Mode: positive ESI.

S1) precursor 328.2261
1) 87.0453 -> 0.06 <C4H7O2+>
2) 89.0611 -> 0.22
3) 103.0768 -> 0.08 <C5H11O2+>
4) 117.0926 -> 0.20 <C6H13O2+>
5) 121.0776 -> 0.06 <C7H9N2+>
6) 123.0934 -> 0.17 <C7H11N2+>
7) 133.0876 -> 0.12
8) 135.1015 -> 0.16 <C6H15O3+>
9) 149.0708 -> 1.00 <C8H9N2O+>
10) 150.0746 -> 0.09
11) 163.1249 -> 0.05 <C10H15N2+>
12) 167.0814 -> 0.66 <C8H11N2O2+>
13) 168.0867 -> 0.07
14) 193.0999 -> 0.12
15) 194.1030 -> 0.05
16) 207.1125 -> 0.76
17) 208.1160 -> 0.13
18) 283.1656 -> 0.23 <C14H23N2O4+ (C2H7N lost)>
Identity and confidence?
Tentative composition C16H30N3O4+. The call may need more than this one scan. Observed at 133 s.

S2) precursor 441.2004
1) 229.1544 -> 0.04
2) 293.1421 -> 0.04 <C17H17N4O+>
3) 294.1442 -> 0.01
4) 319.0812 -> 0.01
5) 319.1161 -> 0.22 <C16H16N4NaO2+>
6) 320.1198 -> 0.05
7) 441.2005 -> 1.00 <C23H26N6NaO2+ (precursor)>
Which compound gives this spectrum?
[M+Na]+ of C23H26N6O2; a weak lead is Cc1ccc(NC(=O)NC(C)c2ccccn2)cc1NC(=O)NC(C)c1ccccn1 or something close to it. Class: Benzene and substituted derivatives. This ion alone may not settle the call. Observed at 136 s.

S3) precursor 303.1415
1) 88.0406 -> 0.01
2) 145.0737 -> 0.01
3) 155.0700 -> 0.04
4) 257.1355 -> 0.01 <C11H22NaO5+ (CH2O2 lost)>
5) 303.1409 -> 1.00 <C12H24NaO7+ (precursor)>
What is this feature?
Likely formula C12H24O7 ([M+Na]+, ion C12H24NaO7+). This ion alone may not settle the call. Observed at 136 s.

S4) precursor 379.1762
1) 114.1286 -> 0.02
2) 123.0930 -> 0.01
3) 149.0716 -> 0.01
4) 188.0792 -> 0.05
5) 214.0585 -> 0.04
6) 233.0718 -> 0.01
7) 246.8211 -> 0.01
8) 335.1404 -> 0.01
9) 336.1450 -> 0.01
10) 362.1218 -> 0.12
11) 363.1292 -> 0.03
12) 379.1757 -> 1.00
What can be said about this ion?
By mass alone: 123.0930 C7H11N2+, 114.1286 C7H16N+. No confident formula. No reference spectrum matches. Observed at 136 s.

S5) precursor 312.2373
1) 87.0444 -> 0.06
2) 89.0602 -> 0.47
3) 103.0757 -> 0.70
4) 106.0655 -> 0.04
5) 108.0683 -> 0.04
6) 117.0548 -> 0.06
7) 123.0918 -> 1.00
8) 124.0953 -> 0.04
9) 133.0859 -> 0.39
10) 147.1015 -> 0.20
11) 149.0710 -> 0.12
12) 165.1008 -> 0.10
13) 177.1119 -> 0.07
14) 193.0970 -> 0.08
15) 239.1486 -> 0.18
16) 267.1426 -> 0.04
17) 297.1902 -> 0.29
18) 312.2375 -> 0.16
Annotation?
By mass alone: 89.0602 C4H9O2+, 87.0444 C4H7O2+. Often a marker: 89.0602 (polyethylene glycol unit); isomers are possible. No confident formula. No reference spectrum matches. Observed at 137 s.

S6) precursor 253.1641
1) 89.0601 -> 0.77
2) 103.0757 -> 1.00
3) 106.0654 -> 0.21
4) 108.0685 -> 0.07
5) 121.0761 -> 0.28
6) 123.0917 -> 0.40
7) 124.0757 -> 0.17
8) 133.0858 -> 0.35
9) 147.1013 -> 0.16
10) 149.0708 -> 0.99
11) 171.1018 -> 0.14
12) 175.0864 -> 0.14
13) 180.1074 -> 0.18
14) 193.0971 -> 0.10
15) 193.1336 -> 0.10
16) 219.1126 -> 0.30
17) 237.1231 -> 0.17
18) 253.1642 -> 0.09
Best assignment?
Likely formula C11H24O6 ([M+H]+, ion C11H25O6+). Much of the strong signal is not assigned to this ion. Observed at 137 s.

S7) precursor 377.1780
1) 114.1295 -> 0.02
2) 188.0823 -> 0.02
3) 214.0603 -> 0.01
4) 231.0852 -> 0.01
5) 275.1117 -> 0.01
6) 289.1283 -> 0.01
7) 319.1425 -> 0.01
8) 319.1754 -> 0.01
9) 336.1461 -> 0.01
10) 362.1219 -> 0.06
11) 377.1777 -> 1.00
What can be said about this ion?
Composition C15H30NaO9+; not identified further. This ion alone may not settle the call. Observed at 137 s.

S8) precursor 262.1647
1) 81.0711 -> 0.16 <C6H9+>
2) 83.0502 -> 0.13 <C5H7O+>
3) 89.0609 -> 0.05 <C4H9O2+>
4) 102.0916 -> 0.41 <C5H12NO+>
5) 111.0443 -> 0.29 <C6H7O2+>
6) 123.1169 -> 0.36 <C9H15+>
7) 129.0564 -> 0.14 <C6H9O3+>
8) 143.0951 -> 0.06
9) 145.0508 -> 0.07 <C6H9O4+>
10) 149.0727 -> 0.06
11) 155.0701 -> 1.00
12) 156.0737 -> 0.33
13) 173.0810 -> 0.41 <C8H13O4+ (C4H11NO lost)>
14) 174.0875 -> 0.05
15) 193.1411 -> 0.19
16) 202.1083 -> 0.26 <C9H16NO4+ (C3H8O lost)>
17) 217.1102 -> 0.37 <C10H17O5+ (C2H7N lost)>
18) 244.1112 -> 0.13
Annotation?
Likely formula C12H23NO5 ([M+H]+, ion C12H24NO5+). A better scan would help confirm this. Observed at 139 s.

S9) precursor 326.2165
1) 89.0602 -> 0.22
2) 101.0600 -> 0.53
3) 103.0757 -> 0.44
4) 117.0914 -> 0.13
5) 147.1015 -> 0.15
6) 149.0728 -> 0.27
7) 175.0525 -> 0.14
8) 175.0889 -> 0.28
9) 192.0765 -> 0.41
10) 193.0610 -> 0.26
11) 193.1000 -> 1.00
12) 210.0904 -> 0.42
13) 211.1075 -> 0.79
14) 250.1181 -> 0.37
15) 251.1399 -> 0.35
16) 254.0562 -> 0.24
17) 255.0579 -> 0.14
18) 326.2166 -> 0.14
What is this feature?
Composition C14H32NO7+; not identified further. Much of the strong signal is not assigned to this ion. Observed at 139 s.

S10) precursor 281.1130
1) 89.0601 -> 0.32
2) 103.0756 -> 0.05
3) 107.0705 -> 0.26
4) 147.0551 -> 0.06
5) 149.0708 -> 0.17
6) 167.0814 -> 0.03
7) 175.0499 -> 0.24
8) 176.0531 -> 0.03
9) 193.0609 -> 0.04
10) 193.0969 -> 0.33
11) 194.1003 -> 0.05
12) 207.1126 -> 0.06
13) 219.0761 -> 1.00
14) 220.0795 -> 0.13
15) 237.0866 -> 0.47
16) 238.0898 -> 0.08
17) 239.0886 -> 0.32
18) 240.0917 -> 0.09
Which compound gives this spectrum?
Neutral losses: C5H8O4 to 149.0708. By mass alone: 89.0601 C4H9O2+. Often a marker: 89.0601 (polyethylene glycol unit); isomers are possible. Ranked ion formulas (unconfirmed): C13H17N2O5+ 0.34. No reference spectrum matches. Observed at 140 s.

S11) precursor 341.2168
1) 87.0445 -> 0.07 <C4H7O2+>
2) 89.0602 -> 0.90 <C4H9O2+>
3) 90.0635 -> 0.05
4) 103.0757 -> 1.00 <C5H11O2+>
5) 104.0790 -> 0.07
6) 111.0443 -> 0.12 <C6H7O2+>
7) 133.0859 -> 0.45
8) 147.1014 -> 0.22 <C7H15O3+>
9) 149.0710 -> 0.07
10) 155.0701 -> 0.20
11) 173.0807 -> 0.24 <C8H13O4+>
12) 174.0843 -> 0.05
13) 177.1120 -> 0.07 <C8H17O4+>
14) 181.0620 -> 0.41
15) 217.1067 -> 0.45
16) 218.1099 -> 0.18
17) 297.1909 -> 0.08 <C13H29O7+ (C2H4O lost)>
18) 301.0592 -> 0.11
Best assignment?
[M+H]+ of C15H32O8; a weak lead is COCCOCCOCCOCCOCCOCCOCCO or something close to it. Observed at 140 s.
Ranked candidates for C15H32O8 [M+H]+: 0.40 COCCOCCOCCOCCOCCOCCOCCO; 0.60 other

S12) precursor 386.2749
1) 87.0445 -> 0.12 <C4H7O2+>
2) 89.0602 -> 0.89 <C4H9O2+>
3) 90.0636 -> 0.09
4) 103.0757 -> 1.00 <C5H11O2+>
5) 104.0791 -> 0.13
6) 107.0714 -> 0.05 <C4H11O3+>
7) 123.0932 -> 0.06
8) 133.0859 -> 0.58
9) 134.0897 -> 0.08
10) 147.1014 -> 0.34 <C7H15O3+>
11) 173.0827 -> 0.05 <C8H13O4+>
12) 177.1119 -> 0.13 <C8H17O4+>
13) 257.0544 -> 0.06
14) 258.0511 -> 0.10
15) 259.0521 -> 0.05
16) 341.2167 -> 0.25 <C15H33O8+ (C2H7N lost)>
17) 342.2258 -> 0.06
18) 386.2758 -> 0.14 <C17H40NO8+ (precursor)>
Identity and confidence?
Tentative composition C17H40NO8+. Observed at 141 s.

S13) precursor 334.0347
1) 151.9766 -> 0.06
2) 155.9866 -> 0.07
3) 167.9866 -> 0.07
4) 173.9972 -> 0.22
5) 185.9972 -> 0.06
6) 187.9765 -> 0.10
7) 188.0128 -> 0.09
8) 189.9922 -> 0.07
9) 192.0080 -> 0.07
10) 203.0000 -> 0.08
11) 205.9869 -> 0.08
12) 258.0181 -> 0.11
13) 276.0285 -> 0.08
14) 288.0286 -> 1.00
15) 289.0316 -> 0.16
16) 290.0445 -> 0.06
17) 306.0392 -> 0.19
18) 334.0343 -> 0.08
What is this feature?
Probably not a sample metabolite as such: iron adduct ion, FeC11H18O8+. Observed at 141 s.

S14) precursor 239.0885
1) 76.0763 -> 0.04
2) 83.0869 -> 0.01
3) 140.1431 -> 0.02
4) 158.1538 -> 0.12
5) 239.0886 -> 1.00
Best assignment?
Composition C10H16NaO5+; not identified further. This ion alone may not settle the call. Observed at 142 s.

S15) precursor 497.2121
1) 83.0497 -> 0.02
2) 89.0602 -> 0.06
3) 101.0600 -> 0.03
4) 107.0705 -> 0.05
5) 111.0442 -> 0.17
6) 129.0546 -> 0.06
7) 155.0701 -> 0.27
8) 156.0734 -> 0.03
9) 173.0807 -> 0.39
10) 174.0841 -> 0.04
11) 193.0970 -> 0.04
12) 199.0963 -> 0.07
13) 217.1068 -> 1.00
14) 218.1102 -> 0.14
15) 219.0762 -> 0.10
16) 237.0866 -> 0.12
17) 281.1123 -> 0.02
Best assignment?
Probably not a sample metabolite as such: magnesium adduct ion, MgC17H37N4O9S+. A better scan would help confirm this. Observed at 142 s.

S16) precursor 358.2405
1) 89.0602 -> 0.74 <C4H9O2+>
2) 103.0757 -> 1.00 <C5H11O2+>
3) 104.0803 -> 0.06
4) 123.0917 -> 0.06
5) 133.0858 -> 0.54
6) 147.1014 -> 0.37 <C7H15O3+>
7) 149.0708 -> 0.06
8) 167.1201 -> 0.11
9) 173.9978 -> 0.05
10) 177.1120 -> 0.14 <C8H17O4+>
11) 231.9539 -> 0.06
12) 284.0341 -> 0.08
13) 286.0334 -> 0.05
14) 302.0447 -> 0.19
15) 313.0369 -> 0.13
16) 314.0408 -> 0.06
17) 341.2170 -> 0.29 <C15H33O8+ (NH3 lost)>
18) 342.2201 -> 0.06
Identity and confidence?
[M+NH4]+ of C15H32O8; a weak lead is COCCOCCOCCOCCOCCOCCOCCO or something close to it. Observed at 144 s.
Ranked candidates for C15H32O8 [M+NH4]+: 0.31 COCCOCCOCCOCCOCCOCCOCCO; 0.69 other

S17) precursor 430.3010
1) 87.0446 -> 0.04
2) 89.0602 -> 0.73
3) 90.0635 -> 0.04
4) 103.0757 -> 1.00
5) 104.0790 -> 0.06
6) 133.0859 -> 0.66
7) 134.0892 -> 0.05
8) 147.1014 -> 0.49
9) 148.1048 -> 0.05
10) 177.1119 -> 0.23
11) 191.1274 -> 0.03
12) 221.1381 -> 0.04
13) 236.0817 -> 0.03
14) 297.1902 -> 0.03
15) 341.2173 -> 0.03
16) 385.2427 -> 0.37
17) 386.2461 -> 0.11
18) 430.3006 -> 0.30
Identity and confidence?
Neutral losses: C2H7N to 385.2427. By mass alone: 89.0602 C4H9O2+. Often a marker: 89.0602 (polyethylene glycol unit); isomers are possible. No confident formula. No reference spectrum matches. Observed at 144 s.

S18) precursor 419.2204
1) 106.0654 -> 0.06 <C7H8N+>
2) 108.0683 -> 0.06
3) 123.0917 -> 1.00 <C7H11N2+>
4) 124.0952 -> 0.08
5) 149.0708 -> 0.24 <C8H9N2O+>
6) 150.0744 -> 0.02
7) 271.1548 -> 0.13 <C15H19N4O+>
8) 272.1580 -> 0.03
9) 297.1341 -> 0.06 <C16H17N4O2+>
What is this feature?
[M+H]+ of C23H26N6O2; a weak lead is Cc1ccc(NC(=O)NC(C)c2ccccn2)cc1NC(=O)NC(C)c1ccccn1 or something close to it. Class: Benzene and substituted derivatives. Observed at 147 s.

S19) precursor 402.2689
1) 87.0444 -> 0.04
2) 89.0601 -> 0.82 <C4H9O2+>
3) 90.0634 -> 0.04
4) 103.0757 -> 1.00 <C5H11O2+>
5) 104.0790 -> 0.06
6) 123.0918 -> 0.03
7) 133.0858 -> 0.57
8) 134.0891 -> 0.05
9) 147.1014 -> 0.39 <C7H15O3+>
10) 148.1048 -> 0.04
11) 149.0707 -> 0.04
12) 177.1119 -> 0.17 <C8H17O4+>
13) 193.0970 -> 0.02
14) 221.1378 -> 0.02
15) 385.2426 -> 0.21 <C17H37O9+ (NH3 lost)>
16) 386.2462 -> 0.05
Identity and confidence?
[M+NH4]+ of C17H36O9, probably COCCOCCOCCOCCOCCOCCOCCOCCO. Class: Organooxygen compounds. Observed at 148 s.
Ranked candidates for C17H36O9 [M+NH4]+: 0.77 COCCOCCOCCOCCOCCOCCOCCOCCO; 0.23 other

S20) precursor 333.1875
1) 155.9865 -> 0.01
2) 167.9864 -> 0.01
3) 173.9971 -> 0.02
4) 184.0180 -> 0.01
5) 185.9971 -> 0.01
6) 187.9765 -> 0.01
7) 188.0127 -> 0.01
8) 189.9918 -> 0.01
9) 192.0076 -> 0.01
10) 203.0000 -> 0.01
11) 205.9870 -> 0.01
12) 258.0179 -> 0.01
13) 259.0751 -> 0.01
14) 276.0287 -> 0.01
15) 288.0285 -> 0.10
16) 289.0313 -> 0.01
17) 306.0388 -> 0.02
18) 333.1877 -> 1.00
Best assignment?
Tentative composition C14H30NaO7+. This ion alone may not settle the call. Observed at 148 s.

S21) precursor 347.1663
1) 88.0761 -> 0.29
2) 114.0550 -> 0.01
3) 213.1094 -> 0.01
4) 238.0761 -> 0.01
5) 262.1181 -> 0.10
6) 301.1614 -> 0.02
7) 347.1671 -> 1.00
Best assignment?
Tentative composition C14H28NaO8+. This ion alone may not settle the call. Observed at 149 s.

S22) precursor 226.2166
1) 83.0860 -> 0.06 <C6H11+>
2) 116.0576 -> 0.07
3) 126.1277 -> 0.05 <C8H16N+>
4) 138.0524 -> 0.04
5) 144.1382 -> 0.34 <C8H18NO+ (C6H10 lost)>
6) 145.1416 -> 0.04
7) 149.0809 -> 0.03
8) 151.0601 -> 0.03
9) 155.0703 -> 0.02
10) 171.0756 -> 0.03
11) 173.0822 -> 0.04
12) 184.0835 -> 0.04
13) 201.0207 -> 0.03
14) 206.0788 -> 0.16
15) 206.0968 -> 0.03
16) 213.0607 -> 0.02
17) 213.0963 -> 0.03
18) 226.2162 -> 1.00 <C14H28NO+ (precursor)>
What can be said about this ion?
Likely formula C14H27NO ([M+H]+, ion C14H28NO+). Observed at 149 s.
Ranked candidates for C14H27NO [M+H]+: 0.27 2-(dicyclohexylamino)ethanol, OCCN(C1CCCCC1)C1CCCCC1; 0.05 N-cyclohexyloctanamide, CCCCCCCC(=O)NC1CCCCC1; 0.68 other

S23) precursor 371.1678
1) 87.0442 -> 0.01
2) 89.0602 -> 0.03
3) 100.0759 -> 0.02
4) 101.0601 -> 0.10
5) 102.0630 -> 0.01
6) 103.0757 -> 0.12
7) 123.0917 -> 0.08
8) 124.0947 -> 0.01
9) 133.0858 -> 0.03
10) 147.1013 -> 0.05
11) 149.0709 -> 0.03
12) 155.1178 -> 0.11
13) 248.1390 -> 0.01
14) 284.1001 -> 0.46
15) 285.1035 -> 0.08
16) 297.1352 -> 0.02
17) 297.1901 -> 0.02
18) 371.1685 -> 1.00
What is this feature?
Tentative composition C18H27O8+. This ion alone may not settle the call. Observed at 150 s.

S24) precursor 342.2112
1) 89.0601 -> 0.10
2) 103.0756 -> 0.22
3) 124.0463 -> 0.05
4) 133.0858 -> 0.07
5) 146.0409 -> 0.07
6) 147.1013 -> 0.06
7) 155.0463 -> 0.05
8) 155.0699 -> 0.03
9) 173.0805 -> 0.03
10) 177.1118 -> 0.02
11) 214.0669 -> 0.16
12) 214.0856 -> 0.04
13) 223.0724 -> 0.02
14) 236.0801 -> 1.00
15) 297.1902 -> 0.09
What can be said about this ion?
Tentative composition C14H32NO8+. A better scan would help confirm this. Much of the strong signal is not assigned to this ion. Observed at 150 s.

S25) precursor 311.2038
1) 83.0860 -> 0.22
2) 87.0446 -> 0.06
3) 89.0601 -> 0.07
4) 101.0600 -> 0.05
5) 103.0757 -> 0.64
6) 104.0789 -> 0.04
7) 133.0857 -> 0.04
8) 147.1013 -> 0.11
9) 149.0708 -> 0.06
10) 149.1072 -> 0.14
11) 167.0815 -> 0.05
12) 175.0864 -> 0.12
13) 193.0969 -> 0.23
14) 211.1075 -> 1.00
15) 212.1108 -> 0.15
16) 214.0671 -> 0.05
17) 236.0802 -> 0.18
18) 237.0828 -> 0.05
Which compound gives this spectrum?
By mass alone: 89.0601 C4H9O2+, 87.0446 C4H7O2+, 83.0860 C6H11+. No confident formula. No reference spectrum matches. Observed at 151 s.

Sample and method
Species: Homo sapiens
Acquired on: Q Exactive
Preparation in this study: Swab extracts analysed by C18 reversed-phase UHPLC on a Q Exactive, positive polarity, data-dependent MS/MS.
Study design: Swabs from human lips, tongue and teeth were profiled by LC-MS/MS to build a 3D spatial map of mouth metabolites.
Material: mouth swab
Method: C18 RP-UHPLC, Q Exactive, positive mode
Project: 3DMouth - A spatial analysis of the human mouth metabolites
Tags: Human, Swab, Mouth, Teeth
